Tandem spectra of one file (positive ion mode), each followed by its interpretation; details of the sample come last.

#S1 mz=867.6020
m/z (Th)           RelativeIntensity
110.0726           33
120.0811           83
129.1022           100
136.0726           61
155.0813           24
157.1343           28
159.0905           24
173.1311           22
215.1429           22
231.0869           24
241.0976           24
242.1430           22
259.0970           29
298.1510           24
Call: Fragments with one fitting formula: 157.1343 C8H17N2O+. It comes off at 7.7 min.

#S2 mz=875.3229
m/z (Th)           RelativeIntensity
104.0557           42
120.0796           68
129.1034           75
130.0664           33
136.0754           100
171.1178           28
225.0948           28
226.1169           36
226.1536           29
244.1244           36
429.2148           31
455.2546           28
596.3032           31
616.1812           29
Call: Fragments with one fitting formula: 171.1178 C13H15+. It comes off at 7.7 min.

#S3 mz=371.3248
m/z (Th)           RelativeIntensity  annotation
109.1030           7
180.8873           7
211.2104           5
211.9585           6
247.9461           5
268.2646           100                C17H34NO+
269.2650           16
270.2591           7
284.0553           6
294.8530           5
332.9511           5
346.0698           6
351.9668           5
355.9611           7
Call: Tentative composition C21H43N2O3+. A better scan would help confirm this. It comes off at 7.8 min.

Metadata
Organism: Homo sapiens
Acquired on: maXis
Sample: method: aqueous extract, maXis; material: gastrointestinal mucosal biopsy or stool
Title: Human dataset
Repository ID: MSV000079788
